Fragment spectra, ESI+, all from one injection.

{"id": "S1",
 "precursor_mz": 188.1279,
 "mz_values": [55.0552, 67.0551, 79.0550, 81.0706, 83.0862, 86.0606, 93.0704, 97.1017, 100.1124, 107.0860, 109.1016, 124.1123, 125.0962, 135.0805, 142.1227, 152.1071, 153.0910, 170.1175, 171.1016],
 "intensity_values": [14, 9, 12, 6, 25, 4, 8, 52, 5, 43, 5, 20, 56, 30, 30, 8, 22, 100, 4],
 "ion": ["C4H7+", "C5H7+", "C6H7+", "C6H9+", "C6H11+", "C4H8NO+", "C7H9+ (loss of C2H9NO3)", "C7H13+ (loss of C2H5NO3)", "C6H14N+ (loss of C3H4O3)", "C8H11+ (loss of CH7NO3)", "C8H13+ (loss of CH5NO3)", "C8H14N+ (loss of CH2O2 + H2O)", "C8H13O+ (loss of CH5NO2)", "C9H11O+ (loss of 2 H2O + NH3)", "C8H16NO+ (loss of CH2O2)", "C9H14NO+ (loss of 2 H2O)", "C9H13O2+ (loss of H2O + NH3)", "C9H16NO2+ (loss of H2O)", "C9H15O3+ (loss of NH3)"]}
Annotation: Tentatively 9-amino-9-oxononanoic acid, NC(=O)CCCCCCCC(=O)O (C9H17NO3, [M+H]+). Estimated probability 0.53. Energy setting: 27.5.
Chance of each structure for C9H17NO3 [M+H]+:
  9-amino-9-oxononanoic acid, NC(=O)CCCCCCCC(=O)O 0.53
  8-amino-7-oxononanoic acid, CC(N)C(=O)CCCCCC(=O)O 0.07
  8-amino-2-methyl-8-oxooctanoic acid, CC(CCCCCC(N)=O)C(=O)O 0.05
  not listed 0.35

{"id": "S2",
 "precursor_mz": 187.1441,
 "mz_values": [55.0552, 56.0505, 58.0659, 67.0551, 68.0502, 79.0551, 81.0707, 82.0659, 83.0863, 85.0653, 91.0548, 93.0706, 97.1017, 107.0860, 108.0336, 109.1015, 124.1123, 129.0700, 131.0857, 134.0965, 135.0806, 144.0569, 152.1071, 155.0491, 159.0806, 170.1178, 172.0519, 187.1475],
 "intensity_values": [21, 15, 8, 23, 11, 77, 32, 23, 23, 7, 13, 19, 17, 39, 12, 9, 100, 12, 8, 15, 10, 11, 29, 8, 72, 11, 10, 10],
 "ion": ["C4H7+", "C3H6N+", "C3H8N+", "C5H7+", "C4H6N+", "C6H7+", "C6H9+", "C5H8N+", "C6H11+", "C5H9O+", "C7H7+ (loss of C2H12N2O2)", "C7H9+ (loss of C2H10N2O2)", "C7H13+ (loss of C2H6N2O2)", "C8H11+ (loss of CH8N2O2)", "", "C8H13+ (loss of CH6N2O2)", "C8H14N+ (loss of CH5NO2)", "", "", "C9H12N+ (loss of 2 H2O + NH3)", "", "", "C9H14NO+ (loss of H2O + NH3)", "", "", "C9H16NO2+ (loss of NH3)", "", ""]}
Annotation: Likely formula C9H15NO2 ([M+NH4]+, ion C9H19N2O2+). Estimated probability 0.83. Energy setting: 27.5.

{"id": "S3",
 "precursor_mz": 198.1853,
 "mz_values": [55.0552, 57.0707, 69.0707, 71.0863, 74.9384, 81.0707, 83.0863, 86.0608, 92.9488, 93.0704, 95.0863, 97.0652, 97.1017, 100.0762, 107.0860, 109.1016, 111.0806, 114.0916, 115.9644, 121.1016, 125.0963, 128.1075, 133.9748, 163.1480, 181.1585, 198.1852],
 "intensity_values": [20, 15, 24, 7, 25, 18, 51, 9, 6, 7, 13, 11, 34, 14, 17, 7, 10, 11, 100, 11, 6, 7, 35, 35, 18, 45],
 "ion": ["C4H7+", "C4H9+", "C5H9+", "C5H11+", "", "C6H9+", "C6H11+", "C4H8NO+", "", "C7H9+", "C7H11+", "C6H9O+", "C7H13+", "C5H10NO+ (loss of C7H14)", "C8H11+ (loss of C4H13NO)", "C8H13+ (loss of C4H11NO)", "C7H11O+ (loss of C5H13N)", "C6H12NO+ (loss of C6H12)", "", "C9H13+ (loss of C3H11NO)", "C8H13O+ (loss of C4H11N)", "C7H14NO+ (loss of C5H10)", "", "C12H19+ (loss of H2O + NH3)", "C12H21O+ (loss of NH3)", "precursor"]}
Annotation: The ion is C12H24NO+. Estimated probability 0.99. Energy setting: 27.5.

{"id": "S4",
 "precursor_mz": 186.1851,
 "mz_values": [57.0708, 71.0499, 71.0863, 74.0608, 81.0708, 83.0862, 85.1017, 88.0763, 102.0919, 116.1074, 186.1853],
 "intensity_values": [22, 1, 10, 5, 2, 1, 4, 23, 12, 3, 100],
 "ion": ["C4H9+", "C4H7O+", "C5H11+", "C3H8NO+", "C6H9+", "C6H11+", "C6H13+", "C4H10NO+ (loss of C7H14)", "C5H12NO+ (loss of C6H12)", "C6H14NO+ (loss of C5H10)", "precursor"]}
Annotation: [M+H]+ of C11H23NO; probably undecanamide, CCCCCCCCCCC(N)=O or a near isomer. Class: Fatty Acyls. Estimated probability 0.71. Energy setting: 27.5.
Chance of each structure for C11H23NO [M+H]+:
  undecanamide, CCCCCCCCCCC(N)=O 0.71
  not listed 0.29

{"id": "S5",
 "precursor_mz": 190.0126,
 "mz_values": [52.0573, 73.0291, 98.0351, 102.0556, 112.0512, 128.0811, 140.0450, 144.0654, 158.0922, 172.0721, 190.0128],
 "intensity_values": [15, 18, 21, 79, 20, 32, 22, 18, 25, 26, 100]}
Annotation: Fragments with one fitting formula: 98.0351 C3H4N3O+. Energy setting: 27.5.

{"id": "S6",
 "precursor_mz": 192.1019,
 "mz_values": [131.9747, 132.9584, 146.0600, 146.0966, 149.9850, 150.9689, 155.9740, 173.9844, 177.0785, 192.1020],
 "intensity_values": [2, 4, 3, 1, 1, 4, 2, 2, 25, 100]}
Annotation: Candidate ion formulas, none certain: C11H14NO2+ (51% of fragment height). The first would be C11H13NO2 as [M+H]+. Assuming C11H14NO2+: fragment formulas: 146.0966 C10H12N+, 146.0600 C9H8NO+. Neutral losses: C2H6O to 146.0600. Energy setting: 27.5.

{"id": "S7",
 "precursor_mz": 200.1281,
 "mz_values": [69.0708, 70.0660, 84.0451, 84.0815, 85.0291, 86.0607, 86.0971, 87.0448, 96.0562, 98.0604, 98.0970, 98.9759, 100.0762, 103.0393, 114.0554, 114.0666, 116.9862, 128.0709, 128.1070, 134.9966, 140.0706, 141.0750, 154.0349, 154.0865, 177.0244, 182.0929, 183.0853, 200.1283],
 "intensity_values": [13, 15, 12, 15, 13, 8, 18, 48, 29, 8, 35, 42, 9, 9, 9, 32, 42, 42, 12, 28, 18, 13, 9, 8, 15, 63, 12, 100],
 "ion": ["C5H9+", "C4H8N+", "C4H6NO+", "C5H10N+", "C4H5O2+", "C4H8NO+", "C5H12N+", "C4H7O2+", "", "", "C6H12N+", "", "C5H10NO+", "C4H7O3+ (loss of C6H11N)", "C5H8NO2+ (loss of C5H10O)", "", "", "C6H10NO2+ (loss of C4H8O)", "C7H14NO+ (loss of C3H4O2)", "", "C7H10NO2+ (loss of C3H8O)", "", "", "C8H12NO2+ (loss of C2H6O)", "", "", "", "precursor"]}
Annotation: Likely formula C10H17NO3 ([M+H]+, ion C10H18NO3+). Estimated probability 0.76. Energy setting: 27.5.

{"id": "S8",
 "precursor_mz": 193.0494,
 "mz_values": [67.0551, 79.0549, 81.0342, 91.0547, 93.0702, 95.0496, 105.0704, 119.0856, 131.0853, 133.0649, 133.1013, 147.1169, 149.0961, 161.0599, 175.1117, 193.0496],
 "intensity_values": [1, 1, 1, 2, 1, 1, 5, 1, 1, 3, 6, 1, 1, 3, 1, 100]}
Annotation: Likely formula C10H8O4 ([M+H]+, ion C10H9O4+). Energy setting: 27.5.

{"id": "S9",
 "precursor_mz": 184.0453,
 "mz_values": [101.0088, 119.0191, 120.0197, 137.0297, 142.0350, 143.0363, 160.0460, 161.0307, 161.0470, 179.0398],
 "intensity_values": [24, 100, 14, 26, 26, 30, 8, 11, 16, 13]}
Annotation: Reads as magnesium adduct ion (MgC6H10NO4+). Estimated probability 0.63. Energy setting: 27.5.

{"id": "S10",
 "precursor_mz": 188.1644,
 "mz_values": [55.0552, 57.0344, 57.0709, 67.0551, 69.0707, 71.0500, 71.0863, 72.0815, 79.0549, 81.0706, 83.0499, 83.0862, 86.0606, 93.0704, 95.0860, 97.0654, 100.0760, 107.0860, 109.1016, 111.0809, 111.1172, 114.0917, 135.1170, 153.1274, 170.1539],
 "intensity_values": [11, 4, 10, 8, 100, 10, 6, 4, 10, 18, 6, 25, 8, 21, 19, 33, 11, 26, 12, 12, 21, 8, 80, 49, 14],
 "ion": ["C4H7+", "C3H5O+", "C4H9+", "C5H7+", "C5H9+", "C4H7O+", "C5H11+", "C4H10N+", "C6H7+", "C6H9+", "C5H7O+", "C6H11+", "C4H8NO+", "C7H9+ (loss of C3H13NO2)", "C7H11+ (loss of C3H11NO2)", "C6H9O+ (loss of C4H13NO)", "C5H10NO+ (loss of C5H12O)", "C8H11+ (loss of C2H11NO2)", "C8H13+ (loss of C2H9NO2)", "C7H11O+ (loss of C3H11NO)", "C8H15+ (loss of C2H7NO2)", "C6H12NO+ (loss of C4H10O)", "C10H15+ (loss of 2 H2O + NH3)", "C10H17O+ (loss of H2O + NH3)", "C10H20NO+ (loss of H2O)"]}
Annotation: Likely formula C10H21NO2 ([M+H]+, ion C10H22NO2+). Estimated probability 0.76. Energy setting: 27.5.

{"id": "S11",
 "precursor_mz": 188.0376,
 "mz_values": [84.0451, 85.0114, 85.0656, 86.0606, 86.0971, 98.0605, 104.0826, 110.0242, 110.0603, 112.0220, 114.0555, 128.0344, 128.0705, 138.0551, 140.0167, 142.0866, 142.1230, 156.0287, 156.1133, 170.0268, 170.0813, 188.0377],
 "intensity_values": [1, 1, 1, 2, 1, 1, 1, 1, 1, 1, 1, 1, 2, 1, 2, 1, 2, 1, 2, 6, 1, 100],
 "ion": ["C4H6NO+", "C4H5S+", "C5H9O+", "C4H8NO+", "", "C5H8NO+ (loss of C2H2O2S)", "", "C5H4NO2+ (loss of C2H6OS)", "C6H8NO+ (loss of CH2O2S)", "C5H6NS+ (loss of C2H4O3)", "C5H8NO2+ (loss of C2H2OS)", "C5H6NO3+ (loss of C2H4S)", "C6H10NO2+ (loss of COS)", "C7H8NO2+ (loss of H2OS)", "C6H6NOS+ (loss of CH4O2)", "", "", "", "", "C7H8NO2S+ (loss of H2O)", "", "precursor"]}
Annotation: Likely formula C7H9NO3S ([M+H]+, ion C7H10NO3S+). Estimated probability 0.90. Energy setting: 27.5.

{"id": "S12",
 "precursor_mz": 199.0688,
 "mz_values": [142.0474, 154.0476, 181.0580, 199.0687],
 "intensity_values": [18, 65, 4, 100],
 "ion": ["C4H9NNaO3+ (loss of C2H3NO)", "C5H9NNaO3+ (loss of CH3NO)", "C6H10N2NaO3+ (loss of H2O)", "precursor"]}
Annotation: Ion formula probably C6H12N2NaO4+. Estimated probability 0.52. Energy setting: 27.5.

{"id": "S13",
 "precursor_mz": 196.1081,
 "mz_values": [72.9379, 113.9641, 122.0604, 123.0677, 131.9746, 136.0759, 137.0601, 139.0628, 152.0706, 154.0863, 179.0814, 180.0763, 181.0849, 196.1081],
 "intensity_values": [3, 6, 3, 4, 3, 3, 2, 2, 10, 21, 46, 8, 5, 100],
 "ion": ["", "", "C7H8NO+ (loss of C2H6N2O)", "", "", "C8H10NO+ (loss of CH4N2O)", "C8H9O2+ (loss of CH5N3)", "", "C8H10NO2+ (loss of CH4N2)", "C8H12NO2+ (loss of CH2N2)", "C9H11N2O2+ (loss of NH3)", "C8H10N3O2+ (loss of CH4)", "", "precursor"]}
Annotation: Tentatively 2-(3,4-dimethoxyphenyl)guanidine, COc1ccc(N=C(N)N)cc1OC (C9H13N3O2, [M+H]+). Estimated probability 0.64. Energy setting: 27.5.
Chance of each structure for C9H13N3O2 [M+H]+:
  2-(3,4-dimethoxyphenyl)guanidine, COc1ccc(N=C(N)N)cc1OC 0.64
  not listed 0.36

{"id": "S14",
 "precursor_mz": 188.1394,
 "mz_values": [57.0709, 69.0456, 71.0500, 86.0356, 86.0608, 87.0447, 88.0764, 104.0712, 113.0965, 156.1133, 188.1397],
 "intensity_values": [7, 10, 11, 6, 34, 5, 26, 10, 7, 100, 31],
 "ion": ["C4H9+", "C3H5N2+", "C4H7O+", "", "C4H8NO+", "C4H7O2+", "C4H10NO+", "C4H10NO2+ (loss of C4H8N2)", "C7H13O+ (loss of CH5N3O)", "C7H14N3O+ (loss of CH4O)", "precursor"]}
Annotation: Likely formula C8H17N3O2 ([M+H]+, ion C8H18N3O2+). Estimated probability 0.75. Energy setting: 27.5.

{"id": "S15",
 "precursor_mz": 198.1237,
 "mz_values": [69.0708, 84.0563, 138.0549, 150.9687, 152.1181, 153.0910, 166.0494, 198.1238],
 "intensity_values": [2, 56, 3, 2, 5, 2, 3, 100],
 "ion": ["C5H9+", "C3H6N3+", "C7H8NO2+ (loss of C2H8N2)", "", "C8H14N3+ (loss of CH2O2)", "", "", "precursor"]}
Annotation: Likely formula C9H15N3O2 ([M+H]+, ion C9H16N3O2+). Estimated probability 0.86. Energy setting: 27.5.
Chance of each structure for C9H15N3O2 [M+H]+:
  CC(C)CC(Nc1ncc[nH]1)C(=O)O (in silico) 0.11
  CCC(C)C(Nc1ncc[nH]1)C(=O)O (in silico) 0.07
  not listed 0.82

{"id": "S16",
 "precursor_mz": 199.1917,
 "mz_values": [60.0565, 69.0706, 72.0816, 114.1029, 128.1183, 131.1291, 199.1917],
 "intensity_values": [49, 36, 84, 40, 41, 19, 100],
 "ion": ["", "C5H9+", "C4H10N+", "C5H12N3+ (loss of C5H11N)", "C6H14N3+ (loss of C4H9N)", "C5H15N4+ (loss of C5H8)", "precursor"]}
Annotation: Tentatively 1-(4-aminobutyl)-2-(3-methylbut-2-enyl)guanidine, CC(C)=CCNC(=N)NCCCCN (C10H22N4, [M+H]+). Class: Organonitrogen compounds. Estimated probability 0.53. Energy setting: 27.5.
Chance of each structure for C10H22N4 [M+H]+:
  1-(4-aminobutyl)-2-(3-methylbut-2-enyl)guanidine, CC(C)=CCNC(=N)NCCCCN 0.53
  C=CC(C)(C)NC(=N)NCCCCN (in silico) 0.04
  not listed 0.43

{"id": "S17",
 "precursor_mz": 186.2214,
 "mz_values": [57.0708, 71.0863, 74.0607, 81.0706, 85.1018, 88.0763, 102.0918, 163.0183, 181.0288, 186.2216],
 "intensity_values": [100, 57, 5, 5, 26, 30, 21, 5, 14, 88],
 "ion": ["C4H9+", "C5H11+", "", "", "C6H13+", "", "", "", "", "precursor"]}
Annotation: Ion formula probably C12H28N+. The call may need more than this one scan. Estimated probability 0.75. Energy setting: 27.5.

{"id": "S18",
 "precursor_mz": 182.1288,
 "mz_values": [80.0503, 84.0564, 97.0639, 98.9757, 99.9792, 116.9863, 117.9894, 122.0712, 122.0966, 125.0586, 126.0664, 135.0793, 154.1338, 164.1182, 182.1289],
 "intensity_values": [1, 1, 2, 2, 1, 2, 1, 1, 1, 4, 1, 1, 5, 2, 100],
 "ion": ["C5H6N+", "C3H6N3+ (loss of C6H10O)", "", "", "", "", "", "C6H8N3+ (loss of C3H8O)", "C8H12N+ (loss of CH4N2O)", "C5H7N3O+•", "C5H8N3O+ (loss of C4H8)", "C7H9N3+•", "C8H16N3+ (loss of CO)", "C9H14N3+ (loss of H2O)", "precursor"]}
Annotation: Likely formula C9H15N3O ([M+H]+, ion C9H16N3O+). Estimated probability 0.88. Energy setting: 27.5.

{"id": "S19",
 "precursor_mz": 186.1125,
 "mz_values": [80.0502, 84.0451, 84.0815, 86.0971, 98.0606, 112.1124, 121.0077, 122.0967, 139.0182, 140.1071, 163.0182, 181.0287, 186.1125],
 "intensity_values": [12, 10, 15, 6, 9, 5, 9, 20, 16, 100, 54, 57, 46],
 "ion": ["C5H6N+", "C4H6NO+", "C5H10N+", "C5H12N+", "C5H8NO+ (loss of C4H8O2)", "C7H14N+ (loss of C2H2O3)", "", "C8H12N+ (loss of CH2O2 + H2O)", "", "C8H14NO+ (loss of CH2O2)", "", "", "precursor"]}
Annotation: Likely formula C9H15NO3 ([M+H]+, ion C9H16NO3+). Class: Carboxylic acids and derivatives. Estimated probability 0.84. Energy setting: 27.5.

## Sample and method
Study organism: Astragalus membranaceus
MS platform: Q Exactive
Study: Reference metabolome of Astragalus membranaceus, several tissues, redundant spectra removed
